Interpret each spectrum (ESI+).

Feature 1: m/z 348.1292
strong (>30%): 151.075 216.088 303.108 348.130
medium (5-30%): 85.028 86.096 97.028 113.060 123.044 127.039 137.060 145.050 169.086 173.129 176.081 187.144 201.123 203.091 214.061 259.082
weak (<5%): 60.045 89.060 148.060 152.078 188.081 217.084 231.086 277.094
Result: C15H18N5O5+; most likely C15H17N5O5 as [M+H]+. No structure assigned. RT = 0.5 min.
Candidates for C15H17N5O5 [M+H]+, with the chance of each: Kinetin Riboside, OCC1OC(n2cnc3c(NCc4ccco4)ncnc32)C(O)C1O, p=0.20; other, p=0.80
Peak formulas, by exact mass: 60.045 = C2H6NO+; 85.028 = C4H5O2+; 86.096 = C5H12N+; 89.060 = C4H9O2+; 97.028 = C5H5O2+; 113.060 = C6H9O2+; 123.044 = C7H7O2+; 127.039 = C6H7O3+; 137.060 = C8H9O2+; 145.050 = C6H9O4+; 148.060 = C5H10NO4+; 151.075 = C9H11O2+ (loss of C6H7N5O3); 169.086 = C9H13O3+ (loss of C6H5N5O2); 176.081 = C9H10N3O+ (loss of C6H8N2O4); 188.081 = C10H10N3O+ (loss of C5H8N2O4); 203.091 = C9H15O5+ (loss of C6H3N5); 214.061 = C11H8N3O2+ (loss of C4H10N2O3); 216.088 = C10H10N5O+ (loss of C5H8O4); 259.082 = C12H11N4O3+ (loss of C3H7NO2); 277.094 = C12H13N4O4+ (loss of C3H5NO); 303.108 = C14H15N4O4+ (loss of CH3NO); 348.130 = precursor

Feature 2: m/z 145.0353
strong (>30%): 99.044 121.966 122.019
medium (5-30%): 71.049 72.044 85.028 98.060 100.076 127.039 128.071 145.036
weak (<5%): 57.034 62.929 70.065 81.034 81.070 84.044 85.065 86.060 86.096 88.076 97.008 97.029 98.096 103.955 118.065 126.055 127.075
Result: Fragments with one fitting formula: 99.044 C5H7O2+, 85.028 C4H5O2+, 72.044 C3H6NO+, 71.049 C4H7O+. RT = 0.5 min

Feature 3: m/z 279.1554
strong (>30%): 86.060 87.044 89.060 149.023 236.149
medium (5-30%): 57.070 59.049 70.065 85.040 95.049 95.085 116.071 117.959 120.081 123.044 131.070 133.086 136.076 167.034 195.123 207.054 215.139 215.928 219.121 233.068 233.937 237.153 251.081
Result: Mass differences fit HNCO to 236.149. Fragments with one fitting formula: 133.086 C6H13O3+, 131.070 C6H11O3+, 116.071 C5H10NO2+, 95.085 C7H11+, 95.049 C6H7O+, 89.060 C4H9O2+, 87.044 C4H7O2+, 86.060 C4H8NO+, 85.040 C3H5N2O+, 70.065 C4H8N+, 59.049 C3H7O+, 57.070 C4H9+. Often a marker: 89.060 (polyethylene glycol unit), 70.065 (proline immonium); isomers are possible. RT = 0.6 min

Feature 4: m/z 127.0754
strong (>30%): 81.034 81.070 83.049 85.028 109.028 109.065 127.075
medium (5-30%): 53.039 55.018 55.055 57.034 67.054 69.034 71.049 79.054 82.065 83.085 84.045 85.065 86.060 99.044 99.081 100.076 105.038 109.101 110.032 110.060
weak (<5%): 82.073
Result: C7H11O2+; most likely C7H10O2 as [M+H]+. No structure assigned. RT = 0.6 min.
Peak formulas, by exact mass: 53.039 = C4H5+ (loss of C3H6O2); 55.018 = C3H3O+ (loss of C4H8O); 55.055 = C4H7+ (loss of C3H4O2); 57.034 = C3H5O+ (loss of C4H6O); 67.054 = C5H7+ (loss of C2H4O2); 69.034 = C4H5O+ (loss of C3H6O); 71.049 = C4H7O+ (loss of C3H4O); 79.054 = C6H7+ (loss of CH4O2); 81.034 = C5H5O+ (loss of C2H6O); 81.070 = C6H9+ (loss of CH2O2); 83.049 = C5H7O+ (loss of C2H4O); 83.085 = C6H11+ (loss of CO2); 85.028 = C4H5O2+ (loss of C3H6); 85.065 = C5H9O+ (loss of C2H2O); 99.044 = C5H7O2+ (loss of C2H4); 99.081 = C6H11O+ (loss of CO); 109.065 = C7H9O+ (loss of H2O); 127.075 = precursor

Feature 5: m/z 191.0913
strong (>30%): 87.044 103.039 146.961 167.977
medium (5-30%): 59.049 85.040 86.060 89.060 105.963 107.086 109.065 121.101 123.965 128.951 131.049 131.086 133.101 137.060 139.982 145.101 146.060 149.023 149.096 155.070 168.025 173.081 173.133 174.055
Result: C8H15O5+; most likely C8H14O5 as [M+H]+. No structure assigned. RT = 0.6 min

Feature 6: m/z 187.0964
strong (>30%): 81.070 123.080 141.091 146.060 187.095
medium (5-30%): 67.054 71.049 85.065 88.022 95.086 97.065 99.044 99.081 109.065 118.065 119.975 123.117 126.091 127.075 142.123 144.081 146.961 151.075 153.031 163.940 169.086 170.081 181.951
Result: C9H15O4+; most likely C9H14O4 as [M+H]+. No structure assigned. RT = 0.6 min.
Peak formulas, by exact mass: 67.054 = C5H7+ (loss of C4H8O4); 71.049 = C4H7O+ (loss of C5H8O3); 81.070 = C6H9+ (loss of C3H6O4); 85.065 = C5H9O+ (loss of C4H6O3); 95.086 = C7H11+ (loss of C2H4O4); 97.065 = C6H9O+ (loss of C3H6O3); 99.044 = C5H7O2+ (loss of C4H8O2); 99.081 = C6H11O+ (loss of C3H4O3); 109.065 = C7H9O+ (loss of C2H6O3); 123.080 = C8H11O+ (loss of CH2O2 + H2O); 127.075 = C7H11O2+ (loss of C2H4O2); 141.091 = C8H13O2+ (loss of CH2O2); 151.075 = C9H11O2+ (loss of 2 H2O); 169.086 = C9H13O3+ (loss of H2O); 187.095 = precursor

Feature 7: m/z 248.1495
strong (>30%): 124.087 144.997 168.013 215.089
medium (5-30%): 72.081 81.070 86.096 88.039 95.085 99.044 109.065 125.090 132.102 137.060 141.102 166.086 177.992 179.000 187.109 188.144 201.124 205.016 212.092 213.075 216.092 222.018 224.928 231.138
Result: The ion is C11H22NO5+. This scan alone may not settle the call. Much of the strong signal is not assigned to this ion. RT = 0.6 min

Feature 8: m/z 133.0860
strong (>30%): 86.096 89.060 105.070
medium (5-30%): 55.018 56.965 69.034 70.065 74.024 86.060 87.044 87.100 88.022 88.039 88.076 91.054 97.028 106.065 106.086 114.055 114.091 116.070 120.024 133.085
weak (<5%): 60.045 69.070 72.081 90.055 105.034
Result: Fragments with one fitting formula: 89.060 C4H9O2+, 88.076 C4H10NO+, 88.039 C3H6NO2+, 87.044 C4H7O2+, 86.060 C4H8NO+, 74.024 C2H4NO2+, 70.065 C4H8N+. Often a marker: 89.060 (polyethylene glycol unit); isomers are possible. RT = 0.6 min

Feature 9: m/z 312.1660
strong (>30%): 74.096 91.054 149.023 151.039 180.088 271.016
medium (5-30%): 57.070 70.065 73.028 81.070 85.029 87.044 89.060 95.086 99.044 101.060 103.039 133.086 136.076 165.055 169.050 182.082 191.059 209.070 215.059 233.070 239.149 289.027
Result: Tentative composition C12H26NO8+. This scan alone may not settle the call. RT = 0.6 min.
Peak formulas, by exact mass: 57.070 = C4H9+; 70.065 = C4H8N+; 73.028 = C3H5O2+; 74.096 = C4H12N+; 81.070 = C6H9+; 85.029 = C4H5O2+; 87.044 = C4H7O2+; 89.060 = C4H9O2+; 91.054 = C7H7+; 95.086 = C7H11+; 99.044 = C5H7O2+; 101.060 = C5H9O2+; 103.039 = C4H7O3+; 133.086 = C6H13O3+ (loss of C6H13NO5); 136.076 = C8H10NO+ (loss of C4H16O7); 149.023 = C8H5O3+ (loss of C4H21NO5); 151.039 = C8H7O3+ (loss of C4H19NO5); 165.055 = C9H9O3+ (loss of C3H17NO5); 169.050 = C8H9O4+ (loss of C4H17NO4); 182.082 = C9H12NO3+ (loss of C3H14O5); 239.149 = C10H23O6+ (loss of C2H3NO2)

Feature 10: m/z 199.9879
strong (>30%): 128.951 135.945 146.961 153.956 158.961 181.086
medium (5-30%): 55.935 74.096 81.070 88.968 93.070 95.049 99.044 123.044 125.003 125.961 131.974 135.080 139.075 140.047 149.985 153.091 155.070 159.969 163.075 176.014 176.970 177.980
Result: Reads as iron adduct ion (FeC5H8N2O3+). RT = 0.6 min

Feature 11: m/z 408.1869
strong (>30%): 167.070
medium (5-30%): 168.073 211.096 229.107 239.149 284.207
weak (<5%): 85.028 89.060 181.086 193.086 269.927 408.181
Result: Tentatively COc1cc(CC(O)CO)cc(OC)c1OC1OC(CO)C(O)C(O)C1O or a related isomer (C17H26O10, [M+NH4]+). RT = 0.6 min.
Candidates for C17H26O10 [M+NH4]+, with the chance of each: COc1cc(CC(O)CO)cc(OC)c1OC1OC(CO)C(O)C(O)C1O, p=0.52; Todatriol glucoside, COc1cc(CC(O)COC2OC(CO)C(O)C(O)C2O)cc(O)c1OC, p=0.10; COc1cc(CC(O)COC2OC(CO)C(O)C(O)C2O)cc(OC)c1O, p=0.06; other, p=0.32
Peak formulas, by exact mass: 167.070 = C9H11O3+; 211.096 = C11H15O4+ (loss of C6H15NO6); 229.107 = C11H17O5+ (loss of C6H13NO5); 239.149 = C10H23O6+ (loss of C7H7NO4)

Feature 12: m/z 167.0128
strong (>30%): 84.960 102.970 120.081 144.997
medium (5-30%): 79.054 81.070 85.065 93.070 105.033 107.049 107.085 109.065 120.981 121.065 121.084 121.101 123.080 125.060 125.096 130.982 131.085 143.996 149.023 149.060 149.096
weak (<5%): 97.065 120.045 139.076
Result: Reads as inorganic or metal-containing ion. This scan alone may not settle the call. RT = 0.6 min

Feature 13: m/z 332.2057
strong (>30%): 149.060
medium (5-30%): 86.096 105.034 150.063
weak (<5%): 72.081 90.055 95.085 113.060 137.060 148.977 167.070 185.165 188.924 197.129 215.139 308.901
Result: Tentative composition C16H30NO6+. This scan alone may not settle the call. RT = 0.6 min.
Peak formulas, by exact mass: 105.034 = C7H5O+; 149.060 = C9H9O2+ (loss of C7H21NO4); 167.070 = C9H11O3+ (loss of C7H19NO3)

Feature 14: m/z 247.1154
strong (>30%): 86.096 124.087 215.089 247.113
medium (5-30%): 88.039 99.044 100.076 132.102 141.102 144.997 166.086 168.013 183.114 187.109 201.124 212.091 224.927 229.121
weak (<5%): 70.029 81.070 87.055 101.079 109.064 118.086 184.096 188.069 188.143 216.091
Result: Mass differences fit CH4O to 215.089. Fragments with one fitting formula: 141.102 C7H13N2O+, 124.087 C6H10N3+, 100.076 C5H10NO+, 99.044 C5H7O2+, 88.039 C3H6NO2+, 86.096 C5H12N+. Often a marker: 86.096 (leucine or isoleucine immonium); isomers are possible. RT = 0.6 min

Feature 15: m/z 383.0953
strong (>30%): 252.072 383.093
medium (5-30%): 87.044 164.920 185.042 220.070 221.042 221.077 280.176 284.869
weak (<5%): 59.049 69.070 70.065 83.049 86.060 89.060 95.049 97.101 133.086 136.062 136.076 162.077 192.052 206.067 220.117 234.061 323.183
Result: Tentative composition C15H20NaO10+. This scan alone may not settle the call. RT = 0.6 min

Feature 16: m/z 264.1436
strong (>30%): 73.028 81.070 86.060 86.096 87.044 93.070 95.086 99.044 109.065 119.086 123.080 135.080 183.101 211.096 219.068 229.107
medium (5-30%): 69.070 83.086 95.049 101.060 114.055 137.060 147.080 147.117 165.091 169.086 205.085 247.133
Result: Tentative composition C11H22NO6+. This scan alone may not settle the call. RT = 0.6 min.
Peak formulas, by exact mass: 69.070 = C5H9+ (loss of C6H13NO6); 73.028 = C3H5O2+ (loss of C8H17NO4); 81.070 = C6H9+ (loss of C5H13NO6); 83.086 = C6H11+ (loss of C5H11NO6); 87.044 = C4H7O2+ (loss of C7H15NO4); 93.070 = C7H9+ (loss of C4H13NO6); 95.049 = C6H7O+ (loss of C5H15NO5); 95.086 = C7H11+ (loss of C4H11NO6); 99.044 = C5H7O2+ (loss of C6H15NO4); 101.060 = C5H9O2+ (loss of C6H13NO4); 109.065 = C7H9O+ (loss of C4H13NO5); 119.086 = C9H11+ (loss of C2H11NO6); 123.080 = C8H11O+ (loss of C3H11NO5); 135.080 = C9H11O+ (loss of C2H11NO5); 137.060 = C8H9O2+ (loss of C3H13NO4); 147.080 = C10H11O+ (loss of CH11NO5); 165.091 = C10H13O2+ (loss of CH9NO4); 169.086 = C9H13O3+ (loss of C2H9NO3); 183.101 = C10H15O3+ (loss of CH7NO3); 211.096 = C11H15O4+ (loss of 2 H2O + NH3); 229.107 = C11H17O5+ (loss of H2O + NH3)

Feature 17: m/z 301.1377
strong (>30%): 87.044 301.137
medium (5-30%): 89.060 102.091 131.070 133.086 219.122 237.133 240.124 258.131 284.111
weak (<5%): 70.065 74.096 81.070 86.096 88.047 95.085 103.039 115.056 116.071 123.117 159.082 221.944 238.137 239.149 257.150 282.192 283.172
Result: Mass differences fit NH3 to 284.111, HNCO to 258.131. Fragments with one fitting formula: 133.086 C6H13O3+, 131.070 C6H11O3+, 123.117 C9H15+, 116.071 C5H10NO2+, 103.039 C4H7O3+, 102.091 C5H12NO+, 95.085 C7H11+, 89.060 C4H9O2+, 87.044 C4H7O2+, 86.096 C5H12N+, 81.070 C6H9+, 74.096 C4H12N+, 70.065 C4H8N+. Often a marker: 133.086 (polyethylene glycol unit), 89.060 (polyethylene glycol unit); isomers are possible. RT = 0.7 min

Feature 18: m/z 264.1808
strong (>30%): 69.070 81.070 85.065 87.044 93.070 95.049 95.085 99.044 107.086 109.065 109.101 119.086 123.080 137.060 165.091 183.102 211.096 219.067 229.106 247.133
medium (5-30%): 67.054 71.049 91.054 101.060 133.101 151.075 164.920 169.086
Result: C12H26NO5+; most likely C12H22O5 as [M+NH4]+. No structure assigned. This scan alone may not settle the call. RT = 0.7 min.
Peak formulas, by exact mass: 67.054 = C5H7+ (loss of C7H19NO5); 69.070 = C5H9+ (loss of C7H17NO5); 71.049 = C4H7O+ (loss of C8H19NO4); 81.070 = C6H9+ (loss of C6H17NO5); 85.065 = C5H9O+ (loss of C7H17NO4); 87.044 = C4H7O2+ (loss of C8H19NO3); 91.054 = C7H7+ (loss of C5H19NO5); 93.070 = C7H9+ (loss of C5H17NO5); 95.049 = C6H7O+ (loss of C6H19NO4); 95.085 = C7H11+ (loss of C5H15NO5); 99.044 = C5H7O2+ (loss of C7H19NO3); 101.060 = C5H9O2+ (loss of C7H17NO3); 107.086 = C8H11+ (loss of C4H15NO5); 109.065 = C7H9O+ (loss of C5H17NO4); 109.101 = C8H13+ (loss of C4H13NO5); 119.086 = C9H11+ (loss of C3H15NO5); 123.080 = C8H11O+ (loss of C4H15NO4); 133.101 = C10H13+ (loss of C2H13NO5); 137.060 = C8H9O2+ (loss of C4H17NO3); 151.075 = C9H11O2+ (loss of C3H15NO3); 165.091 = C10H13O2+ (loss of C2H13NO3); 169.086 = C9H13O3+ (loss of C3H13NO2); 183.102 = C10H15O3+ (loss of C2H11NO2)

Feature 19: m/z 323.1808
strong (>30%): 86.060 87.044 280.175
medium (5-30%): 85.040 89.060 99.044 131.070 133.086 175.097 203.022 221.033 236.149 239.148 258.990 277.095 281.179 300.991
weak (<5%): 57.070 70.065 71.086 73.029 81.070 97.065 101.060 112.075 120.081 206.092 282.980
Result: Candidate ion formulas, none certain: C13H27N2O7+ 0.15. Mass differences fit HNCO to 280.175. Fragments with one fitting formula: 133.086 C6H13O3+, 131.070 C6H11O3+, 99.044 C5H7O2+, 89.060 C4H9O2+, 87.044 C4H7O2+, 86.060 C4H8NO+, 85.040 C3H5N2O+. Often a marker: 89.060 (polyethylene glycol unit); isomers are possible. RT = 0.7 min

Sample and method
Source given for the study: built environment
Acquired on: Q Exactive
Preparation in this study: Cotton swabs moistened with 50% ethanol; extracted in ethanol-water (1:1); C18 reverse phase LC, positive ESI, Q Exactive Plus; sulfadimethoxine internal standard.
Run details: method: C18 positive ESI Q Exactive Plus; extract: 50% ethanol; material: linoleum surface swab; setting: research building; surface location: floor_lab
Study: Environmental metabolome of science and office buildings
Tags: built environment
Accession: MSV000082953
